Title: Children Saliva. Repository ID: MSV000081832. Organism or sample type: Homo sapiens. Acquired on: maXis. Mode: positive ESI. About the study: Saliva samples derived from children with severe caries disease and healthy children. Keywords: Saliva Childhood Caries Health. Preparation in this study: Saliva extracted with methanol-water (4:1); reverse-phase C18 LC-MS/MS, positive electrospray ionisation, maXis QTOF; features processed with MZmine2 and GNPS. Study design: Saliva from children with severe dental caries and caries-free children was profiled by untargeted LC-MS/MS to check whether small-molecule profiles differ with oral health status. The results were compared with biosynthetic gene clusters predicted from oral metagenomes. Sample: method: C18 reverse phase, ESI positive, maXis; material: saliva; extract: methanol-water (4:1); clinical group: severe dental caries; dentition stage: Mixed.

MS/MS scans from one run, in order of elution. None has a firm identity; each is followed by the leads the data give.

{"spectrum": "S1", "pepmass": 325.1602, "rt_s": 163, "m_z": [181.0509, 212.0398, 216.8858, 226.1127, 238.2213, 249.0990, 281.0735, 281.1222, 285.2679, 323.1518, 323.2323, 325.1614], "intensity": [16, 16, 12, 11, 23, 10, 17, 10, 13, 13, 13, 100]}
Best ion formula, uncertain: C11H22N6NaO4+. Another ion of the same compound would help confirm this.

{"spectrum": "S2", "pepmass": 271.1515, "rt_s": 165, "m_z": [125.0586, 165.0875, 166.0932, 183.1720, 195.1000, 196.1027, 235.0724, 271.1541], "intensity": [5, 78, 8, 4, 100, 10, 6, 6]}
Best ion formula, uncertain: C10H19N6O3+. Another ion of the same compound would help confirm this. (p = 0.77).
Peaks: 165.0875: C6H9N6+ | 271.1541: precursor

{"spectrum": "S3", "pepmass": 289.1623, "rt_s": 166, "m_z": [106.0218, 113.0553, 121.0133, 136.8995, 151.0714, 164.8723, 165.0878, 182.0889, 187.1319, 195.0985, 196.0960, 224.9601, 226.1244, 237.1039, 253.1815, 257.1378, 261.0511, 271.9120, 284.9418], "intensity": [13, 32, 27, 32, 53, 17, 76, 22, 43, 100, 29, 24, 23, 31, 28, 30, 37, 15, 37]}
Tentatively COCN(CO)c1nc(N)nc(N(COC)COC)n1 (C10H20N6O4, [M+H]+). (p = 0.58).
Peaks: 121.0133: C4HN4O+ | 165.0878: C5H13N2O4+ | 195.0985: C7H11N6O+ (loss of C3H10O3) | 196.0960: C8H12N4O2+•
Chance of each structure for C10H20N6O4 [M+H]+: COCN(CO)c1nc(N)nc(N(COC)COC)n1 58% | other 42%

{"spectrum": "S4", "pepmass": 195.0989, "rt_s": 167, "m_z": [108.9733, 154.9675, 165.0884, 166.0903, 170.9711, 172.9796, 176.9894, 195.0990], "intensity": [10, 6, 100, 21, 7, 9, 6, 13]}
Best ion formula, uncertain: C9H16NaO3+. This scan alone may not settle the call. (p = 0.82).
Peaks: 165.0884: C8H14NaO2+ (loss of CH2O) | 195.0990: precursor

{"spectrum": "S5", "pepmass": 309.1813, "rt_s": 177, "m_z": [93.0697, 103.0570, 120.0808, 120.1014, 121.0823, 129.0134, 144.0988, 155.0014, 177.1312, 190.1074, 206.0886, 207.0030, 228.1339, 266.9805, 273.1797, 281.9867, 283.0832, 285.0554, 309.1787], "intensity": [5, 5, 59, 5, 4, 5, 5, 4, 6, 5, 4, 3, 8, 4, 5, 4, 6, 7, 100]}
[M+H]+ of C16H24N2O4; a weak lead is Bestatin, CC(C)CC(NC(=O)C(O)C(N)Cc1ccccc1)C(=O)O or something close to it. Likely class: Carboxylic acids and derivatives. (p = 0.61).
Peaks: 93.0697: C7H9+ | 120.0808: C8H10N+ | 120.1014: C5H14NO2+ | 190.1074: C8H16NO4+ | 309.1787: precursor
Chance of each structure for C16H24N2O4 [M+H]+: Bestatin, CC(C)CC(NC(=O)C(O)C(N)Cc1ccccc1)C(=O)O 44% | CON(C)C(=O)C(Cc1ccccc1)NC(=O)OC(C)(C)C 4% | other 52%

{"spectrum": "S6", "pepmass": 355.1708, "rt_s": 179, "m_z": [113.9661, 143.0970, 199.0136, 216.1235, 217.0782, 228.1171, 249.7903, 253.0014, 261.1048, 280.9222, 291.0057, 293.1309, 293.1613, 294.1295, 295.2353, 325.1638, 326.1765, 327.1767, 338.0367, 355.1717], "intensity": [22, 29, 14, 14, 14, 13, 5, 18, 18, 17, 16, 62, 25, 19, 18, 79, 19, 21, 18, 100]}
Ion formula C12H24N6NaO5+; adduct and structure open. Another ion of the same compound would help confirm this.

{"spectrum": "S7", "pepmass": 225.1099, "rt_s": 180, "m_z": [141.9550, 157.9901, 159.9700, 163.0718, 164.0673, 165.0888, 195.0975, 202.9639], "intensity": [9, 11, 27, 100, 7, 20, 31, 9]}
Ion formula C10H18NaO4+; adduct and structure open. This scan alone may not settle the call. (p = 0.90).
Peaks: 163.0718: C8H12NaO2+ (loss of C2H6O2) | 165.0888: C8H14NaO2+ (loss of C2H4O2)

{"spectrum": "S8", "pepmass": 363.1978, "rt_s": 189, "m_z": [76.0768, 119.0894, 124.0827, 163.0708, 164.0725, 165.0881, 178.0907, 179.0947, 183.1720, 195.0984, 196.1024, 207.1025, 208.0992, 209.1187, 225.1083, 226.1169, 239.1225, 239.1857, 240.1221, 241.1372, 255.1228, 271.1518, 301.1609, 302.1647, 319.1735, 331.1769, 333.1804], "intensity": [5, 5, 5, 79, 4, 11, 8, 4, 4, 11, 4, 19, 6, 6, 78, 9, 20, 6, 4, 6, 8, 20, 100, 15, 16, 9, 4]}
C13H27N6O6+; most likely C13H26N6O6 as [M+H]+. No structure assigned. (p = 0.78).
Peaks: 163.0708: C5H11N2O4+ | 165.0881: C6H9N6+ | 225.1083: C7H17N2O6+ | 239.1225: C8H19N2O6+ | 239.1857: C12H23N4O+ | 271.1518: C10H19N6O3+ (loss of C3H8O3) | 301.1609: C11H21N6O4+ (loss of C2H6O2)
Chance of each structure for C13H26N6O6 [M+H]+: COCN(CO)c1nc(N(CO)COC)nc(N(COC)COC)n1 51% | COCN(COC)c1nc(N(CO)CO)nc(N(COC)COC)n1 8% | other 41%

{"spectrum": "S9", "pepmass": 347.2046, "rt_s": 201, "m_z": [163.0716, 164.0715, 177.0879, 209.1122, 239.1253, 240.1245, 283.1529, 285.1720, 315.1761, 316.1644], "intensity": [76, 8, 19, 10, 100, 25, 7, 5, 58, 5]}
Tentatively COCNc1nc(N(COC)COC)nc(N(COC)COC)n1 (C13H26N6O5, [M+H]+). Likely class: Triazines. (p = 0.67).
Peaks: 164.0715: C9H10NO2+ | 209.1122: C7H17N2O5+ | 239.1253: C11H17N3O3+• | 315.1761: C12H23N6O4+ (loss of CH4O)
Chance of each structure for C13H26N6O5 [M+H]+: COCNc1nc(N(COC)COC)nc(N(COC)COC)n1 67% | other 33%

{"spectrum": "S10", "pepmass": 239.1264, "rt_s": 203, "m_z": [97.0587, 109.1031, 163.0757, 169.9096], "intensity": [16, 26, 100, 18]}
Best ion formula, uncertain: C11H20NaO4+. This scan alone may not settle the call.

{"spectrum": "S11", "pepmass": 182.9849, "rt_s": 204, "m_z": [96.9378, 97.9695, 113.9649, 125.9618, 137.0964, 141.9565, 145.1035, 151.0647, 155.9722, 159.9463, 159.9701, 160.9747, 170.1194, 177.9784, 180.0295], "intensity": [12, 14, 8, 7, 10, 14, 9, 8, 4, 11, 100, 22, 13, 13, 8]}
Reads as inorganic or metal-containing ion. (p = 0.80)

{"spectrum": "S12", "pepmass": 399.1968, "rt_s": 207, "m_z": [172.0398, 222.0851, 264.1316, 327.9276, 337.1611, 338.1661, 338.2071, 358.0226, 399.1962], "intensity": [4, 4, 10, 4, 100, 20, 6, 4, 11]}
Best ion formula, uncertain: C14H28N6NaO6+.

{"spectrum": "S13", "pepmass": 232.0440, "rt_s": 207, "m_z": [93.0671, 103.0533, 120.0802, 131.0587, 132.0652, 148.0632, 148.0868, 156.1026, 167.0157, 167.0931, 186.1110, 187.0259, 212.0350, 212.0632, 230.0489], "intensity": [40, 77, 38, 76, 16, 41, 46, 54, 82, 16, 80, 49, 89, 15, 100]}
Small ions: 132.0652 C5H10NO3+. No confident formula. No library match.

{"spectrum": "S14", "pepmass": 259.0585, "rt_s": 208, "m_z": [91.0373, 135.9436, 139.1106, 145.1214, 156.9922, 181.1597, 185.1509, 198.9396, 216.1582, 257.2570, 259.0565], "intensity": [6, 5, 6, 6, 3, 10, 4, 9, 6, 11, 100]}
Best ion formula, uncertain: C12H12NaO5+. Another ion of the same compound would help confirm this.

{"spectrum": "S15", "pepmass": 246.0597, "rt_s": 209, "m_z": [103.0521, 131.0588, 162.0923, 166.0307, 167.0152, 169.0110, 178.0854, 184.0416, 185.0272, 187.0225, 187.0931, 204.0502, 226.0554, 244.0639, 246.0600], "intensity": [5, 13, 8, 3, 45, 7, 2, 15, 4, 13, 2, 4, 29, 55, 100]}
Ion formula C10H13FNO3S+; adduct and structure open.

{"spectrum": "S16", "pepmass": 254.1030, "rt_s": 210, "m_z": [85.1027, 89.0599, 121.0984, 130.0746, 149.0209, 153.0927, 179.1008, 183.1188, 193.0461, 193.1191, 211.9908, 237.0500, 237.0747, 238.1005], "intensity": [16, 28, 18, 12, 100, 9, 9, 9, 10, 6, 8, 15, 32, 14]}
Best ion formula, uncertain: C12H16NO5+. Much of the strong signal is not assigned to this ion.

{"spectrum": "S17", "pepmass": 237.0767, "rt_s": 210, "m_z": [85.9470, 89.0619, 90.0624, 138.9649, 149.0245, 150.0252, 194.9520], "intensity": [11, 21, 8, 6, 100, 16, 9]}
Ion formula C12H13O5+; adduct and structure open. This scan alone may not settle the call.

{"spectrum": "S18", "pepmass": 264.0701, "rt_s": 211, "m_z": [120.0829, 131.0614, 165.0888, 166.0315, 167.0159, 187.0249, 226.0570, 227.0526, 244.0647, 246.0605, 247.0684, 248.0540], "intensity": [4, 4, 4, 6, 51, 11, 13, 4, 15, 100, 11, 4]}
Best ion formula, uncertain: C10H15FNO4S+. Another ion of the same compound would help confirm this. (p = 0.89).
Peaks: 120.0829: C5H11FNO+ | 166.0315: C8H8NOS+ (loss of C2H7FO3) | 167.0159: C8H7O2S+ (loss of C2H8FNO2) | 244.0647: C10H14NO4S+ (loss of HF) | 246.0605: C10H13FNO3S+ (loss of H2O) | 247.0684: C10H14FNO3S+•

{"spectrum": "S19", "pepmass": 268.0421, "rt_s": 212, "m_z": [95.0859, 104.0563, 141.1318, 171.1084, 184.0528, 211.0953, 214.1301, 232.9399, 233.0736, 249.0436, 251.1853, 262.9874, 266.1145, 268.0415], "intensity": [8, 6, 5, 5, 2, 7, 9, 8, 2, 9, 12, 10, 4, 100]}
Ion formula C10H12FNNaO3S+; adduct and structure open. Another ion of the same compound would help confirm this.
